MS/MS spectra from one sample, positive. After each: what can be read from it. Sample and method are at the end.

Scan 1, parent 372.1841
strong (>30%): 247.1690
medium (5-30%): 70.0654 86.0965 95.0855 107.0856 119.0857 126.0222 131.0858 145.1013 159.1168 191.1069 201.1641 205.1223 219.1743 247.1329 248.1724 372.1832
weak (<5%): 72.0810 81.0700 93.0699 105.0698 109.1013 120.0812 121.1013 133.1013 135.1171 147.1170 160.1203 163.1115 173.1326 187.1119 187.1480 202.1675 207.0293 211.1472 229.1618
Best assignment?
Tentative composition C18H30NO5S+. Confidence 0.54. tR 178 s.
Peak assignments: 70.0654 C4H8N+ | 72.0810 C4H10N+ | 81.0700 C6H9+ | 86.0965 C5H12N+ | 93.0699 C7H9+ | 95.0855 C7H11+ | 107.0856 C8H11+ | 119.0857 C9H11+ | 121.1013 C9H13+ | 126.0222 C2H8NO3S+ | 131.0858 C10H11+ | 133.1013 C10H13+ | 145.1013 C11H13+ | 159.1168 C12H15+ | 191.1069 C12H15O2+ | 201.1641 C15H21+ | 205.1223 C13H17O2+ | 219.1743 C15H23O+ | 229.1618 C13H25OS+ | 247.1329 C15H19O3+ | 247.1690 C16H23O2+ | 372.1832 C18H30NO5S+ (precursor)

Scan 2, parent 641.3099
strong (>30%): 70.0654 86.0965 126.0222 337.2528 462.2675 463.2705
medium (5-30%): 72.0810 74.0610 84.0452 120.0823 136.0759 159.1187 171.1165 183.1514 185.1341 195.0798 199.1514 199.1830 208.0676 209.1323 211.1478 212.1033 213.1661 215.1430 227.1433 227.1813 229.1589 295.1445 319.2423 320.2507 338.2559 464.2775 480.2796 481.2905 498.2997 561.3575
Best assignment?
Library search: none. Formula: undetermined. By mass alone: 86.0965 C5H12N+, 84.0452 C4H6NO+, 74.0610 C3H8NO+, 72.0810 C4H10N+, 70.0654 C4H8N+. Commonly read as 86.0965 (leucine or isoleucine immonium), 70.0654 (proline immonium), though other structures fit. tR 179 s.

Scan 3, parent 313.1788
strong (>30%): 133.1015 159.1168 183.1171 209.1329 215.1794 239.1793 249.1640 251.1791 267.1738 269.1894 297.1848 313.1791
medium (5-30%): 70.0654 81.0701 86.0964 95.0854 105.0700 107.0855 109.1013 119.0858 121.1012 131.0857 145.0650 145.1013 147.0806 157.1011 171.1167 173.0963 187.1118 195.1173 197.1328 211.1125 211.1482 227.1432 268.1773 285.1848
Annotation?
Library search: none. Formula: undetermined. Precursor loses CO2 to 269.1894, CH2O2 to 267.1738, CH2O2 + H2O to 249.1640, C2H2O3 to 239.1793. By mass alone: 171.1167 C13H15+, 159.1168 C12H15+, 157.1011 C12H13+, 145.1013 C11H13+, 133.1015 C10H13+, 131.0857 C10H11+, 121.1012 C9H13+, 119.0858 C9H11+, 109.1013 C8H13+, 107.0855 C8H11+, 105.0700 C8H9+, 95.0854 C7H11+, 86.0964 C5H12N+, 81.0701 C6H9+, 70.0654 C4H8N+. Commonly read as 86.0964 (leucine or isoleucine immonium), 70.0654 (proline immonium), though other structures fit. tR 179 s.

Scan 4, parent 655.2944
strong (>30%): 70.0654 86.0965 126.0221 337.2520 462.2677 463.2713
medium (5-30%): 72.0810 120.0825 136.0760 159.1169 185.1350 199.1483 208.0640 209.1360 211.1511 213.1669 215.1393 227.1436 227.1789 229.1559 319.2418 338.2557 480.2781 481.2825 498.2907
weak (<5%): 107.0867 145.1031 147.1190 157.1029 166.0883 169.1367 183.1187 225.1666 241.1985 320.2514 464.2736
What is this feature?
Ion C28H51N2O11S2+, likely [M+NH4]+ of C28H47NO11S2; structure open. Confidence 0.74. tR 180 s.
Peak assignments: 70.0654 C4H8N+ | 72.0810 C4H10N+ | 86.0965 C5H12N+ | 126.0221 C2H8NO3S+ | 136.0760 C8H10NO+ | 147.1190 C8H19S+ | 159.1169 C12H15+ | 185.1350 C11H21S+ | 199.1483 C15H19+ | 208.0640 C7H14NO4S+ | 209.1360 C13H21S+ | 211.1511 C13H23S+ | 213.1669 C13H25S+ | 215.1393 C10H19N2O3+ | 227.1436 C16H19O+ | 227.1789 C17H23+ | 229.1559 C11H21N2O3+ | 241.1985 C15H29S+

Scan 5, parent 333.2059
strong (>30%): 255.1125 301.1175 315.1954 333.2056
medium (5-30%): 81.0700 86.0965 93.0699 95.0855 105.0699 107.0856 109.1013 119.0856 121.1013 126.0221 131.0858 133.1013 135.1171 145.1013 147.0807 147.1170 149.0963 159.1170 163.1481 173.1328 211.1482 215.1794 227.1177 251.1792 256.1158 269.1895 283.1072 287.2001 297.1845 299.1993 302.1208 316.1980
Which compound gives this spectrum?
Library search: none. Formula: undetermined. Precursor loses H2O to 315.1954, 2 H2O to 297.1845, CH2O2 to 287.2001, CH2O2 + H2O to 269.1895. By mass alone: 173.1328 C13H17+, 163.1481 C12H19+, 159.1170 C12H15+, 147.1170 C11H15+, 145.1013 C11H13+, 135.1171 C10H15+, 133.1013 C10H13+, 131.0858 C10H11+, 121.1013 C9H13+, 119.0856 C9H11+, 109.1013 C8H13+, 107.0856 C8H11+, 105.0699 C8H9+, 95.0855 C7H11+, 93.0699 C7H9+, 86.0965 C5H12N+, 81.0700 C6H9+. tR 181 s.

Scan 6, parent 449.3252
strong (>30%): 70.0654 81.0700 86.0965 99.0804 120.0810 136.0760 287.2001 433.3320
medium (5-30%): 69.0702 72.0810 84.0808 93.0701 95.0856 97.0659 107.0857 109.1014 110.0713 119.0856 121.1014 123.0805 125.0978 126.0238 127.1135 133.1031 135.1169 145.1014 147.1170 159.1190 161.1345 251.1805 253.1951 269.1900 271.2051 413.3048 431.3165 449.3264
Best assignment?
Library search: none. Formula: undetermined. Precursor loses H2O to 431.3165. By mass alone: 147.1170 C11H15+, 145.1014 C11H13+, 135.1169 C10H15+, 121.1014 C9H13+, 120.0810 C8H10N+, 119.0856 C9H11+, 109.1014 C8H13+, 107.0857 C8H11+, 97.0659 C6H9O+, 95.0856 C7H11+, 93.0701 C7H9+, 86.0965 C5H12N+, 84.0808 C5H10N+, 81.0700 C6H9+, 72.0810 C4H10N+, 70.0654 C4H8N+, 69.0702 C5H9+. Commonly read as 120.0810 (phenylalanine immonium), 86.0965 (leucine or isoleucine immonium), 70.0654 (proline immonium), though other structures fit. tR 182 s.

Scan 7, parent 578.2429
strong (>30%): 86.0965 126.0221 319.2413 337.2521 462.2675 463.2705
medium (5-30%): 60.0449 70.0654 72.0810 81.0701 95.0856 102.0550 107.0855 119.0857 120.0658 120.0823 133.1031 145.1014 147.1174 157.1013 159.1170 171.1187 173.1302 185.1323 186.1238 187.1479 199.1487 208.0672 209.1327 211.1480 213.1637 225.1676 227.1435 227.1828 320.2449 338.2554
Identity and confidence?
Tentatively 3-Sulfocholyltaurine, CC(CCC(=O)NCCS(=O)(=O)O)C1CCC2C3C(O)CC4CC(OS(=O)(=O)O)CCC4(C)C3CC(O)C12C or a related isomer (C26H45NO10S2, [M+H-H2O]+). Likely class: Steroids and steroid derivatives. Confidence 0.52. tR 183 s.
Structure candidates, most likely first: 3-Sulfocholyltaurine, CC(CCC(=O)NCCS(=O)(=O)O)C1CCC2C3C(O)CC4CC(OS(=O)(=O)O)CCC4(C)C3CC(O)C12C as [M+H-H2O]+ (20%) | CC(CCC(=O)NCCS(=O)(=O)O)C1CCC2C3C(OS(=O)(=O)O)CC4CC(O)CCC4(C)C3CC(O)C12C as [M+H-H2O]+ (7%) | CC(CCC(=O)NCCS(=O)(=O)O)C1CCC2C3C(O)C=C4CC(OS(=O)(=O)O)CCC4(C)C3CCC12C as [M+H]+ (6%) | other (67%)
Peak assignments: 60.0449 C2H6NO+ | 70.0654 C4H8N+ | 72.0810 C4H10N+ | 81.0701 C6H9+ | 86.0965 C5H12N+ | 95.0856 C7H11+ | 102.0550 C4H8NO2+ | 107.0855 C8H11+ | 119.0857 C9H11+ | 120.0658 C4H10NO3+ | 126.0221 C2H8NO3S+ | 145.1014 C11H13+ | 147.1174 C11H15+ | 157.1013 C12H13+ | 159.1170 C12H15+ | 185.1323 C14H17+ | 187.1479 C14H19+ | 199.1487 C15H19+ | 209.1327 C16H17+ | 211.1480 C16H19+ | 213.1637 C16H21+ | 225.1676 C14H25S+ | 227.1435 C16H19O+ | 227.1828 C14H27S+ | 319.2413 C24H31+ | 337.2521 C24H33O+

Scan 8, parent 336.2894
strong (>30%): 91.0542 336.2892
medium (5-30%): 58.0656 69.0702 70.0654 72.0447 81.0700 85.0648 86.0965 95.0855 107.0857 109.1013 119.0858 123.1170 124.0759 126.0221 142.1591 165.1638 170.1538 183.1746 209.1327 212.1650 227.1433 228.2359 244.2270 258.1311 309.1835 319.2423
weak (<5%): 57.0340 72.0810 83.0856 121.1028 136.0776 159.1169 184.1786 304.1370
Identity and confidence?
Tentative composition C21H38NO2+. Confidence 0.84. tR 183 s.
Structure candidates for C21H34O2 [M+NH4]+, most likely first: Methasterone, CC1CC2(C)C(CCC3C2CCC2(C)C3CCC2(C)O)CC1=O (11%) | 3alpha-hydroxy-5alpha-pregnan-20-one, CC(=O)C1CCC2C3CCC4CC(O)CCC4(C)C3CCC12C (6%) | other (83%)
Peak assignments: 57.0340 C3H5O+ | 58.0656 C3H8N+ | 69.0702 C5H9+ | 70.0654 C4H8N+ | 72.0447 C3H6NO+ | 72.0810 C4H10N+ | 81.0700 C6H9+ | 83.0856 C6H11+ | 85.0648 C5H9O+ | 86.0965 C5H12N+ | 91.0542 C7H7+ | 95.0855 C7H11+ | 107.0857 C8H11+ | 109.1013 C8H13+ | 119.0858 C9H11+ | 123.1170 C9H15+ | 124.0759 C7H10NO+ | 142.1591 C9H20N+ | 159.1169 C12H15+ | 165.1638 C12H21+ | 170.1538 C10H20NO+ | 183.1746 C12H23O+ | 212.1650 C12H22NO2+ | 244.2270 C14H30NO2+ | 336.2892 C21H38NO2+ (precursor)

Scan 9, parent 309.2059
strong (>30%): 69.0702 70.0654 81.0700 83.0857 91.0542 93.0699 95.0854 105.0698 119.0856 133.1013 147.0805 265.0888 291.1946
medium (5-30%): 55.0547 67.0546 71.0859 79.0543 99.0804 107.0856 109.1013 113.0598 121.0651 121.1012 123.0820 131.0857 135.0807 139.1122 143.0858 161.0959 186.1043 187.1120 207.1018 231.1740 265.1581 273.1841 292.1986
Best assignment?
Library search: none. Formula: undetermined. Precursor loses H2O to 291.1946, 2 H2O to 273.1841. By mass alone: 133.1013 C10H13+, 131.0857 C10H11+, 121.1012 C9H13+, 119.0856 C9H11+, 109.1013 C8H13+, 107.0856 C8H11+, 105.0698 C8H9+, 95.0854 C7H11+, 93.0699 C7H9+, 91.0542 C7H7+, 83.0857 C6H11+, 81.0700 C6H9+, 79.0543 C6H7+, 71.0859 C5H11+, 70.0654 C4H8N+, 69.0702 C5H9+, 67.0546 C5H7+, 55.0547 C4H7+. Commonly read as 91.0542 (benzyl or tropylium), 70.0654 (proline immonium), though other structures fit. tR 184 s.

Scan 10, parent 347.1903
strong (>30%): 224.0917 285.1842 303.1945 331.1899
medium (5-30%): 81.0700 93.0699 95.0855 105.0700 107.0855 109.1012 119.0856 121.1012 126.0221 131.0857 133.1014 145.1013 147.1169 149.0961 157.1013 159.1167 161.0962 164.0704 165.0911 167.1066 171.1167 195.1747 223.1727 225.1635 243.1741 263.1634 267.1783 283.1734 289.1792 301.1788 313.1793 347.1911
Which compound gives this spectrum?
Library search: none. Formula: undetermined. Precursor loses CH2O2 + H2O to 283.1734. By mass alone: 171.1167 C13H15+, 159.1167 C12H15+, 157.1013 C12H13+, 147.1169 C11H15+, 145.1013 C11H13+, 133.1014 C10H13+, 131.0857 C10H11+, 121.1012 C9H13+, 119.0856 C9H11+, 109.1012 C8H13+, 107.0855 C8H11+, 105.0700 C8H9+, 95.0855 C7H11+, 93.0699 C7H9+, 81.0700 C6H9+. tR 184 s.

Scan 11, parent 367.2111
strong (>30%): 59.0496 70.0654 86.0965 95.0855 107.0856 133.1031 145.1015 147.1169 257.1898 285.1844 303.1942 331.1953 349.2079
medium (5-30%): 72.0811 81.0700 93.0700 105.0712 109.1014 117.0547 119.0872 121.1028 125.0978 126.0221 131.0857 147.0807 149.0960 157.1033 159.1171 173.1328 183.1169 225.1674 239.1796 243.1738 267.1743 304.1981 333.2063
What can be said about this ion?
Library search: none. Formula: undetermined. Precursor loses CH2O2 + H2O to 303.1942. By mass alone: 173.1328 C13H17+, 159.1171 C12H15+, 147.1169 C11H15+, 145.1015 C11H13+, 131.0857 C10H11+, 117.0547 C5H9O3+, 109.1014 C8H13+, 107.0856 C8H11+, 105.0712 C8H9+, 95.0855 C7H11+, 93.0700 C7H9+, 86.0965 C5H12N+, 81.0700 C6H9+, 72.0811 C4H10N+, 70.0654 C4H8N+, 59.0496 C3H7O+. Commonly read as 86.0965 (leucine or isoleucine immonium), 70.0654 (proline immonium), though other structures fit. tR 185 s.

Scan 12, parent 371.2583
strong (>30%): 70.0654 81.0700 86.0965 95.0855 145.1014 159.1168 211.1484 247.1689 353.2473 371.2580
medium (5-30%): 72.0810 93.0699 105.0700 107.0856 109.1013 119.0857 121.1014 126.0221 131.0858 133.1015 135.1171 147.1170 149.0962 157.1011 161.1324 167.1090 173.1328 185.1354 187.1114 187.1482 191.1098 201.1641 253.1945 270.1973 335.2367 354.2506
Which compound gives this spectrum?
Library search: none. Tentative formulas, best first: C18H36N4O2P+, score 0.18. Precursor loses H2O to 353.2473, 2 H2O to 335.2367. By mass alone: 173.1328 C13H17+, 161.1324 C12H17+, 159.1168 C12H15+, 157.1011 C12H13+, 147.1170 C11H15+, 145.1014 C11H13+, 135.1171 C10H15+, 133.1015 C10H13+, 131.0858 C10H11+, 121.1014 C9H13+, 119.0857 C9H11+, 109.1013 C8H13+, 107.0856 C8H11+, 105.0700 C8H9+, 95.0855 C7H11+, 93.0699 C7H9+, 86.0965 C5H12N+, 81.0700 C6H9+, 72.0810 C4H10N+, 70.0654 C4H8N+. Commonly read as 86.0965 (leucine or isoleucine immonium), 70.0654 (proline immonium), though other structures fit. tR 185 s.

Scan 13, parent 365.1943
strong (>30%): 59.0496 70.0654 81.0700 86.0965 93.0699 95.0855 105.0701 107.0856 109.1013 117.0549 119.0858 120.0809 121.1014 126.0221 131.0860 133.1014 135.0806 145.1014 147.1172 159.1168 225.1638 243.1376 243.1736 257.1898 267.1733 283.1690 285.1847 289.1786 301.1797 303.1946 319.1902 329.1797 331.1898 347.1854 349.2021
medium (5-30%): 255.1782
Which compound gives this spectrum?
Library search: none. Formula: undetermined. Precursor loses H2O to 347.1854, CH2O2 to 319.1902, CH2O2 + H2O to 301.1797. By mass alone: 159.1168 C12H15+, 147.1172 C11H15+, 145.1014 C11H13+, 133.1014 C10H13+, 131.0860 C10H11+, 121.1014 C9H13+, 120.0809 C8H10N+, 119.0858 C9H11+, 117.0549 C5H9O3+, 109.1013 C8H13+, 107.0856 C8H11+, 105.0701 C8H9+, 95.0855 C7H11+, 93.0699 C7H9+, 86.0965 C5H12N+, 81.0700 C6H9+, 70.0654 C4H8N+, 59.0496 C3H7O+. Commonly read as 120.0809 (phenylalanine immonium), 86.0965 (leucine or isoleucine immonium), 70.0654 (proline immonium), though other structures fit. tR 185 s.

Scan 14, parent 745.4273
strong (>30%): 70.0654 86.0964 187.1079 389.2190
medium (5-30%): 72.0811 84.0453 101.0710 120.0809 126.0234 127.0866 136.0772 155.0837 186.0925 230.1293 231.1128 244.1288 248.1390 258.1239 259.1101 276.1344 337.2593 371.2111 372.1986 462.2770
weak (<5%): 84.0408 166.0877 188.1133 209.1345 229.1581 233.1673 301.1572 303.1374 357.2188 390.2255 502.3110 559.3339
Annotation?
Tentative composition C36H57N8O9+. Likely class: Polypeptides. Confidence 0.69. tR 186 s.
Peak assignments: 70.0654 C4H8N+ | 72.0811 C4H10N+ | 84.0453 C4H6NO+ | 86.0964 C5H12N+ | 101.0710 C4H9N2O+ | 120.0809 C8H10N+ | 127.0866 C6H11N2O+ | 186.0925 C12H12NO+ | 187.1079 C8H15N2O3+ | 230.1293 C13H16N3O+ | 231.1128 C13H15N2O2+ | 248.1390 C13H18N3O2+ | 258.1239 C14H16N3O2+ | 276.1344 C14H18N3O3+

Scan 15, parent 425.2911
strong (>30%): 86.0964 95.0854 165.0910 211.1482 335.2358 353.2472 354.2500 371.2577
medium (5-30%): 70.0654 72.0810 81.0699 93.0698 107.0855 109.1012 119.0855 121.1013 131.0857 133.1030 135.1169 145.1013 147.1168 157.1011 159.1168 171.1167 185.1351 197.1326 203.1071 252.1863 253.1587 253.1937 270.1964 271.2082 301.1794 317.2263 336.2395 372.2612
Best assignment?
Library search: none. Formula: undetermined. Precursor loses 3 H2O to 371.2577. By mass alone: 171.1167 C13H15+, 159.1168 C12H15+, 157.1011 C12H13+, 147.1168 C11H15+, 145.1013 C11H13+, 135.1169 C10H15+, 131.0857 C10H11+, 121.1013 C9H13+, 119.0855 C9H11+, 109.1012 C8H13+, 107.0855 C8H11+, 95.0854 C7H11+, 93.0698 C7H9+, 86.0964 C5H12N+, 81.0699 C6H9+, 72.0810 C4H10N+, 70.0654 C4H8N+. Commonly read as 86.0964 (leucine or isoleucine immonium), 70.0654 (proline immonium), though other structures fit. tR 186 s.

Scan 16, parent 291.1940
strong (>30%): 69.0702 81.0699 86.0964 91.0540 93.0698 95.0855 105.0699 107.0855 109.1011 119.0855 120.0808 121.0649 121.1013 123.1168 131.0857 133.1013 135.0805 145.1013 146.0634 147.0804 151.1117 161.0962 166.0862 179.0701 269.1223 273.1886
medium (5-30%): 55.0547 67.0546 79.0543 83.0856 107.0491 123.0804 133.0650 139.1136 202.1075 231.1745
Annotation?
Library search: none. Formula: undetermined. Precursor loses C2H4O2 to 231.1745. By mass alone: 145.1013 C11H13+, 133.1013 C10H13+, 131.0857 C10H11+, 123.1168 C9H15+, 121.1013 C9H13+, 119.0855 C9H11+, 109.1011 C8H13+, 107.0855 C8H11+, 105.0699 C8H9+, 95.0855 C7H11+, 93.0698 C7H9+, 91.0540 C7H7+, 86.0964 C5H12N+, 83.0856 C6H11+, 81.0699 C6H9+, 79.0543 C6H7+, 69.0702 C5H9+, 67.0546 C5H7+, 55.0547 C4H7+. Commonly read as 91.0540 (benzyl or tropylium), 86.0964 (leucine or isoleucine immonium), though other structures fit. tR 186 s.

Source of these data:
Sample origin: Mus musculus
Acquired on: Q-Exactive
Preparation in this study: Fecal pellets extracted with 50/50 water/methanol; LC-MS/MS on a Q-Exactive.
Sample metadata: cage: 11; treatment: room air control; extract: 50/50 water/methanol; time: collection 4; setting: On counter; latitude and longitude as deposited: 32.84 N, 117.26 W; genotype: LDLR knockout; material: feces; dose: 4 weeks; medium: high-fat diet
Dataset: Mouse Fecal Metabolites
Keywords: Mouse, Fecal, Feces
